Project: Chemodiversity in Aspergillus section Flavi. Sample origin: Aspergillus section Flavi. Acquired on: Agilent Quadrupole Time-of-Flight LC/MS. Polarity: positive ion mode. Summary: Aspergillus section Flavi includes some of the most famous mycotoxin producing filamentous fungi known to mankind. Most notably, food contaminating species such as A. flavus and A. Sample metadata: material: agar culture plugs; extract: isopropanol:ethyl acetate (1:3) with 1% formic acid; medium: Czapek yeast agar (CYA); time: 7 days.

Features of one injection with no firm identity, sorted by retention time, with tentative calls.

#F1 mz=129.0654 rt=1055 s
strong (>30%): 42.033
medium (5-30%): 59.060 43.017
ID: Tentative composition C5H9N2O2+.
Ranked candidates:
  CC(=O)NCC(N)C(=O)O as [M+H-H2O]+ 0.09
  N-(2-oxoazetidin-3-yl)acetamide, CC(=O)NC1CNC1=O as [M+H]+ 0.04
  none of these 0.87
Peak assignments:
  m/z 42.033 C2H4N+ loss of C3H5NO2
  m/z 59.060 C2H7N2+ loss of C3H2O2

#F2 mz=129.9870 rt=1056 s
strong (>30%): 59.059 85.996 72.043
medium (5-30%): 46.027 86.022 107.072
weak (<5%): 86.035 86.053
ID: Mass differences fit CO2 to 85.996.

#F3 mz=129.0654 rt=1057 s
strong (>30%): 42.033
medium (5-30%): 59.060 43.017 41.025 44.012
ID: Tentative composition C5H9N2O2+.
Ranked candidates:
  CC(=O)NCC(N)C(=O)O as [M+H-H2O]+ 0.09
  N-(2-oxoazetidin-3-yl)acetamide, CC(=O)NC1CNC1=O as [M+H]+ 0.04
  none of these 0.87
Peak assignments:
  m/z 42.033 C2H4N+ loss of C3H5NO2
  m/z 43.017 C2H3O+ loss of C3H6N2O
  m/z 44.012 CH2NO+ loss of C4H7NO
  m/z 59.060 C2H7N2+ loss of C3H2O2
